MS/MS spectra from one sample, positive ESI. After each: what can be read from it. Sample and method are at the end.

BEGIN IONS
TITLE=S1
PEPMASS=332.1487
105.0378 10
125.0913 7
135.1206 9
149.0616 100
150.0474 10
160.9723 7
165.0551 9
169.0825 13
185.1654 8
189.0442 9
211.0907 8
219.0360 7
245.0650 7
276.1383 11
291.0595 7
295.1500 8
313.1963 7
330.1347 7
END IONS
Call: Tentative composition C18H22NO5+. (p = 0.60). Retention time: 3.5 min.
Peak assignments: 149.0616 C9H9O2+ (loss of C9H13NO3); 165.0551 C9H9O3+ (loss of C9H13NO2)

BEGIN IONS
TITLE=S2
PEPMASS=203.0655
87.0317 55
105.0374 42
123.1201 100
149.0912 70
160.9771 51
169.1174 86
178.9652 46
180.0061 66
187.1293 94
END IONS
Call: The ion is C10H12NaO3+. This ion alone may not settle the call. Retention time: 3.5 min.

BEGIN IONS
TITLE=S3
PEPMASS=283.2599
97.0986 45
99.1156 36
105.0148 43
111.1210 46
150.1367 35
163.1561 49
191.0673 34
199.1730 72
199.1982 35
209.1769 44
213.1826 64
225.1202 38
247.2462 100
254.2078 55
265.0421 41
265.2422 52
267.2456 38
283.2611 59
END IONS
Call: Tentative composition C18H35O2+. A better scan would help confirm this. Much of the strong signal is not assigned to this ion. Retention time: 3.7 min.

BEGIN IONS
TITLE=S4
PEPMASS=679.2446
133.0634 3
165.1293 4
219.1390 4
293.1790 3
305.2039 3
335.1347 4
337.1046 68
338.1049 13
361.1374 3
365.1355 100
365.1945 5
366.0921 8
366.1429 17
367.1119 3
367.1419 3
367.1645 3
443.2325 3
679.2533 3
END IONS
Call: Tentative composition C35H35N8O5S+. A better scan would help confirm this. (p = 0.70). Retention time: 3.6 min.
Structure candidates for C35H34N8O5S [M+H]+, most likely first: [C-]#[N+]C(=Cc1cc2c(s1)-c1ccc(N(C)CCOC(=O)NCc3ccc(COc4nc(N)nc5nc[nH]c45)cc3)cc1C2(C)C)C(=O)OC 18%; COC(=O)C(C#N)=Cc1cc2c(s1)-c1ccc(N(C)CCOC(=O)NCc3ccc(COc4nc(N)nc5nc[nH]c45)cc3)cc1C2(C)C 10%; other 72%

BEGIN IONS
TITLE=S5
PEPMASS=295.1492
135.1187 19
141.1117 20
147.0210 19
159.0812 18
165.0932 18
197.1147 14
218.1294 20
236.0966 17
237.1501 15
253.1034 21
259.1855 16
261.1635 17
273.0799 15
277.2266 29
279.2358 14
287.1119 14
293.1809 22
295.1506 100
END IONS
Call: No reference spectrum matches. No confident formula. Losses from the precursor: H2S to 261.1635, C3H6 to 253.1034. By mass alone: 135.1187 C10H15+. Retention time: 3.5 min.

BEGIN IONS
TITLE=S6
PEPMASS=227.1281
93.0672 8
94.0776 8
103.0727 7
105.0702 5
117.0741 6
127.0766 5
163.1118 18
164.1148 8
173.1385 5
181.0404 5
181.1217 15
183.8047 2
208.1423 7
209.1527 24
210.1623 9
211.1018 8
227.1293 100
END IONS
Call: The ion is C12H19O4+. A better scan would help confirm this. Retention time: 3.7 min.

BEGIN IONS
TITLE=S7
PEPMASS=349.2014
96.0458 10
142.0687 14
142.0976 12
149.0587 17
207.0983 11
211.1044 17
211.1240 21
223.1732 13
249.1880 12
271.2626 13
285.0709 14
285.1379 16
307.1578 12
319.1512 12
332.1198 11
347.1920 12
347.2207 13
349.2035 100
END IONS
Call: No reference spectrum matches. No confident formula. Losses from the precursor: C3H6 to 307.1578. By mass alone: 96.0458 C5H6NO+. Retention time: 3.7 min.

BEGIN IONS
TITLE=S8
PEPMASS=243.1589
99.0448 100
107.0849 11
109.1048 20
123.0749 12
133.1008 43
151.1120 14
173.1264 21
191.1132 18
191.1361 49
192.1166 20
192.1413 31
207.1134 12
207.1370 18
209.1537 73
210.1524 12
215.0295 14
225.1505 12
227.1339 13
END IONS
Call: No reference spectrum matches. No confident formula. Losses from the precursor: H2O to 225.1505, 2 H2O to 207.1370. Retention time: 3.7 min.

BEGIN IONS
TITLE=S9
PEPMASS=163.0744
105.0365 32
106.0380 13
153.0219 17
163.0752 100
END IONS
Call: Tentative composition C10H11O2+. Retention time: 3.5 min.

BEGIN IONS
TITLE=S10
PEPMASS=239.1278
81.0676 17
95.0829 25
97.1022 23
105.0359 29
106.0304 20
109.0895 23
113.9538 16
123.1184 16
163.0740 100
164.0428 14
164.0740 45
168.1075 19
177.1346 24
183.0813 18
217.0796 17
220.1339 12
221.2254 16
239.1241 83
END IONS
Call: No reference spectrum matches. No confident formula. By mass alone: 123.1184 C9H15+, 97.1022 C7H13+. Retention time: 3.5 min.

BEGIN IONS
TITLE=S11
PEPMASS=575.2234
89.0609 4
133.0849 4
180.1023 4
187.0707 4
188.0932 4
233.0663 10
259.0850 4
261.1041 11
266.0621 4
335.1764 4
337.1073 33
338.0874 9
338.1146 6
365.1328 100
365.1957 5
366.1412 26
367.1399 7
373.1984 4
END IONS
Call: Ion C31H36NaO9+, likely [M+Na]+ of C31H36O9; structure open. A better scan would help confirm this. (p = 0.74). Retention time: 3.5 min.
Peak assignments: 233.0663 C9H13O7+; 365.1328 C20H22NaO5+

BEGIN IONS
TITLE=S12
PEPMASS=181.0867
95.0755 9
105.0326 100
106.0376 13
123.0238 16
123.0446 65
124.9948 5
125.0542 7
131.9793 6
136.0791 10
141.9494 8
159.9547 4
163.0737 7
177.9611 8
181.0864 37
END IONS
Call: Ion C10H13O3+, likely [M+H]+ of C10H12O3; structure open. A better scan would help confirm this. (p = 0.92). Retention time: 3.5 min.
Structure candidates for C10H12O3 [M+H]+, most likely first: 2-hydroxypropyl benzoate, CC(O)COC(=O)c1ccccc1 10%; 3-hydroxypropyl benzoate, O=C(OCCCO)c1ccccc1 6%; other 84%
Peak assignments: 105.0326 C7H5O+ (loss of C3H8O2); 123.0446 C7H7O2+ (loss of C3H6O); 163.0737 C10H11O2+ (loss of H2O); 181.0864 C10H13O3+ precursor

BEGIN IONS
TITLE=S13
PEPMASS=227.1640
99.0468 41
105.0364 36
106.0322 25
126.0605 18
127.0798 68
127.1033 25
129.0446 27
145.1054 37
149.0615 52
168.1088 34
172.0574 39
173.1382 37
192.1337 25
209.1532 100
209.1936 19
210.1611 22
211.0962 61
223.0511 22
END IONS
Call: Tentative composition C13H23O3+. Much of the strong signal is not assigned to this ion. Retention time: 3.5 min.

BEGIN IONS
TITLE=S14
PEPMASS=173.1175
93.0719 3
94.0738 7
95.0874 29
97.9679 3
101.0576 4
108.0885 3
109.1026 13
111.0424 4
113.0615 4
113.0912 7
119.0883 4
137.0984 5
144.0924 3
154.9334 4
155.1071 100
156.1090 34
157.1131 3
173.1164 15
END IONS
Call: Ion C9H17O3+, likely [M+H]+ of C9H16O3; structure open. A better scan would help confirm this. (p = 0.91). Retention time: 3.7 min.
Structure candidates for C9H16O3 [M+H]+, most likely first: Hexacyclonate, O=C(O)CC1(CO)CCCCC1 22%; 6-(2-hydroxybutyl)oxan-2-one, CCC(O)CC1CCCC(=O)O1 8%; FA 9:1+1O, O=CCCCCCCCC(=O)O 7%; 8-oxo-nonanoic acid, CC(=O)CCCCCCC(=O)O 6%; other 57%
Peak assignments: 109.1026 C8H13+ (loss of CH2O2 + H2O); 113.0615 C6H9O2+ (loss of C3H8O); 155.1071 C9H15O2+ (loss of H2O); 173.1164 C9H17O3+ precursor

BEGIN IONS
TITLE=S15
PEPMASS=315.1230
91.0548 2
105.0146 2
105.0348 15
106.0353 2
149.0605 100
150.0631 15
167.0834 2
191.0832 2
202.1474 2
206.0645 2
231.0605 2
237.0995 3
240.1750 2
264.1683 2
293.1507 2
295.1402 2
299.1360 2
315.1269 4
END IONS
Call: Likely Diethylene glycol dibenzoate, O=C(OCCOCCOC(=O)c1ccccc1)c1ccccc1 (C18H18O5, [M+H]+). A better scan would help confirm this. (p = 0.87). Retention time: 3.6 min.
Structure candidates for C18H18O5 [M+H]+, most likely first: Diethylene glycol dibenzoate, O=C(OCCOCCOC(=O)c1ccccc1)c1ccccc1 87%; other 13%
Peak assignments: 105.0348 C7H5O+ benzoyl; 149.0605 C9H9O2+ (loss of C9H10O3)

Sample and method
Species: Homo sapiens
Acquired on: maXis
This injection: treatment: decomposition of donor body outdoors; method: reverse phase C18, positive ESI, maXis II; clinical group: deceased; material: skin swab; extract: 80% methanol
Title: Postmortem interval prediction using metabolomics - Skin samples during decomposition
